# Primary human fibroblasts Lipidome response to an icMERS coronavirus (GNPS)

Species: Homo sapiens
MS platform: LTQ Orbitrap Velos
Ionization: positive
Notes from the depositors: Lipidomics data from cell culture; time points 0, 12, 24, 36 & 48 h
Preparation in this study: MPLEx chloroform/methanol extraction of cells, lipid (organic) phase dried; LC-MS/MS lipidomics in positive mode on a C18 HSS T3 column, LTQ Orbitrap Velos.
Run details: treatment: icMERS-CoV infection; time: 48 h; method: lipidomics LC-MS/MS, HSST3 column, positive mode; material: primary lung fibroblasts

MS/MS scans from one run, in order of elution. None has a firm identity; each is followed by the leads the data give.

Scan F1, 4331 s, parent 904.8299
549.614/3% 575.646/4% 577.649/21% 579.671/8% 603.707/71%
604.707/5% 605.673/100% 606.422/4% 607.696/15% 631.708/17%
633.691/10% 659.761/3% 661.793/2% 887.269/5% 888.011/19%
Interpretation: Best ion formula, uncertain: C57H110NO6+.

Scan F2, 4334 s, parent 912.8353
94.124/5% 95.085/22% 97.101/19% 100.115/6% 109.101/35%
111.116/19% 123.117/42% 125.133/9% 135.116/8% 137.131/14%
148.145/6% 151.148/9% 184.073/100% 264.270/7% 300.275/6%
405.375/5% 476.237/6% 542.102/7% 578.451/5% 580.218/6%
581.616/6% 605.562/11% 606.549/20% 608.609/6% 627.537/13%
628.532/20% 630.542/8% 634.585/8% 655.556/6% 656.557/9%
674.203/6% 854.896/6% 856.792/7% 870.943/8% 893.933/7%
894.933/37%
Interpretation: Small ions: 151.148 C11H19+, 148.145 C6H18N3O+, 125.133 C9H17+, 123.117 C9H15+, 111.116 C8H15+, 109.101 C8H13+, 97.101 C7H13+, 95.085 C7H11+.

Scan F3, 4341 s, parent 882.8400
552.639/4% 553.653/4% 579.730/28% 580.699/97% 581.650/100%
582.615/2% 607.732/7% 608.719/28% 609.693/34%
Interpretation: Best ion formula, uncertain: C55H110NO6+. What was isolated is the M+2 isotope of that ion.

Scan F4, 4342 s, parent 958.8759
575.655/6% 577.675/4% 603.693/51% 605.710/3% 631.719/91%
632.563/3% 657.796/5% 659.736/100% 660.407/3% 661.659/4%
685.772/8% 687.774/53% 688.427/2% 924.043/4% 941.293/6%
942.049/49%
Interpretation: Best ion formula, uncertain: C61H116NO6+.

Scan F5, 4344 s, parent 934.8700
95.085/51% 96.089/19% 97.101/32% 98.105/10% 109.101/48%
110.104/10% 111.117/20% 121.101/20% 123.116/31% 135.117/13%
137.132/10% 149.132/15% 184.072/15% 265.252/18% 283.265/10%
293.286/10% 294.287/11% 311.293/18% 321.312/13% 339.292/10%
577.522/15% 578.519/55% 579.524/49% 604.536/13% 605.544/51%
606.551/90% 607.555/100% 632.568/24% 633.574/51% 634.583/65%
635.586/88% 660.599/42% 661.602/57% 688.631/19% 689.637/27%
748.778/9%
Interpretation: Best ion formula, uncertain: C59H114NO6+. What was isolated is the M+2 isotope of that ion.

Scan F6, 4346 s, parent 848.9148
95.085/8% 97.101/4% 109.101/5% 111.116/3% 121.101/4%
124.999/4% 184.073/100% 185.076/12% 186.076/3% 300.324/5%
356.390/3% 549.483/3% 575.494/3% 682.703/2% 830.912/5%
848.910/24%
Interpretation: Small ions: 109.101 C8H13+, 95.085 C7H11+.

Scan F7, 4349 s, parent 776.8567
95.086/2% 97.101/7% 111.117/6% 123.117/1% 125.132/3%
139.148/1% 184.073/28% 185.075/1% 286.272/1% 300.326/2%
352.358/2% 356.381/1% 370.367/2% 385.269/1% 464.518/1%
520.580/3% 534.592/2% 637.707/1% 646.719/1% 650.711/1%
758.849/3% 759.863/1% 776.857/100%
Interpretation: Neutral losses: H2O to 758.849. Small ions: 125.132 C9H17+, 111.117 C8H15+, 97.101 C7H13+, 95.086 C7H11+.

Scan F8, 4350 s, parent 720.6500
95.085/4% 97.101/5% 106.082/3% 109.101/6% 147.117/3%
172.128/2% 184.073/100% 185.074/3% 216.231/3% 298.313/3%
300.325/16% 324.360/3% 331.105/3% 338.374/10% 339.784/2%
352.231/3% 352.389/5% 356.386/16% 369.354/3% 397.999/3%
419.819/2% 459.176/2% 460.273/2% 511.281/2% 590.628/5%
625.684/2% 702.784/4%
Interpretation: Small ions: 109.101 C8H13+, 97.101 C7H13+.

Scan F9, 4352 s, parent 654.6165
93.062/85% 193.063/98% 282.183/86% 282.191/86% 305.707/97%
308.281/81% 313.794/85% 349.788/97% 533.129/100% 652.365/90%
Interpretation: Best ion formula, uncertain: C44H80NO2+. This scan alone may not settle the call.

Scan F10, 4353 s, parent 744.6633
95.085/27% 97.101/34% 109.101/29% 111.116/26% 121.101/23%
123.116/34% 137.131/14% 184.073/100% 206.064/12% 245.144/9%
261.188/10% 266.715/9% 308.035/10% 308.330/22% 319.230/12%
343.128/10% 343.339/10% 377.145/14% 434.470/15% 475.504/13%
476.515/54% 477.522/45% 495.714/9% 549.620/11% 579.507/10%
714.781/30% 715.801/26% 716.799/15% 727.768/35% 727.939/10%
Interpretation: Small ions: 123.116 C9H15+, 121.101 C9H13+, 111.116 C8H15+, 109.101 C8H13+, 97.101 C7H13+, 95.085 C7H11+.

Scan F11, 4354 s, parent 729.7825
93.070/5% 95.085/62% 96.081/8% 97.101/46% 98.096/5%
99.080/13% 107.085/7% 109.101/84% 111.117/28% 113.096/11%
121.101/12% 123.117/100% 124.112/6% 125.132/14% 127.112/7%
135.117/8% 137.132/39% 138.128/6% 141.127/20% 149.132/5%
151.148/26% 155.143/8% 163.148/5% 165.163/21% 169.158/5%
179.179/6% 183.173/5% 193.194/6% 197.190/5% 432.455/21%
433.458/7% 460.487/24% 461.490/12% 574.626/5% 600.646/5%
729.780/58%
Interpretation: Tentative formulas, best first: C51H101O+ (score 0.43, explains 81%). Small ions: 165.163 C12H21+, 151.148 C11H19+, 149.132 C11H17+, 138.128 C9H16N+, 137.132 C10H17+, 135.117 C10H15+, 125.132 C9H17+, 124.112 C8H14N+, 123.117 C9H15+, 121.101 C9H13+, 111.117 C8H15+, 109.101 C8H13+, 107.085 C8H11+, 97.101 C7H13+, 96.081 C6H10N+, 95.085 C7H11+, 93.070 C7H9+.

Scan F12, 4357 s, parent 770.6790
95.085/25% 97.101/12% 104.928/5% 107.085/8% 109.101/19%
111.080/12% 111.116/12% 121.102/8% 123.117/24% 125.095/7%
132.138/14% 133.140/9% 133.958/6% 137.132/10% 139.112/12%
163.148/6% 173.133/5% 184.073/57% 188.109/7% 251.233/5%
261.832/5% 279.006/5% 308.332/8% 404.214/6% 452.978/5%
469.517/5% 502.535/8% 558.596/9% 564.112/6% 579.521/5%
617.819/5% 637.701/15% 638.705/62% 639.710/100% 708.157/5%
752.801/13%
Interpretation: Small ions: 163.148 C12H19+, 137.132 C10H17+, 132.138 C7H18NO+, 123.117 C9H15+, 121.102 C9H13+, 111.116 C8H15+, 109.101 C8H13+, 97.101 C7H13+, 95.085 C7H11+.

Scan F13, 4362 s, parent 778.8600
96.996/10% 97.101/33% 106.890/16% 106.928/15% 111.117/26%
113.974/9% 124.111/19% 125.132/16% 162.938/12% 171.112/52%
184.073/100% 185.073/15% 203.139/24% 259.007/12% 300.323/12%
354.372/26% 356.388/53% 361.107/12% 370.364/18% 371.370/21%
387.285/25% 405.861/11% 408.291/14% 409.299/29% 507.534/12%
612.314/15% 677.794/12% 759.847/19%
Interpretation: Small ions: 125.132 C9H17+, 111.117 C8H15+, 97.101 C7H13+.

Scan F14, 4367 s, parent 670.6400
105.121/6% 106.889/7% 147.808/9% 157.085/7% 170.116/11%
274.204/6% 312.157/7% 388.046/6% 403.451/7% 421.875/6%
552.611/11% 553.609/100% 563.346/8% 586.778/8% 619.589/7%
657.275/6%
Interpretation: Reads as inorganic or metal-containing ion.

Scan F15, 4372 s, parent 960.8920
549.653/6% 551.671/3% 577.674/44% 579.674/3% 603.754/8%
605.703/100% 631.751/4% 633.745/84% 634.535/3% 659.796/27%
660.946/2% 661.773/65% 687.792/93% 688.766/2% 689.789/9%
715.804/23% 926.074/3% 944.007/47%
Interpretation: Best ion formula, uncertain: C61H118NO6+. This scan alone may not settle the call.
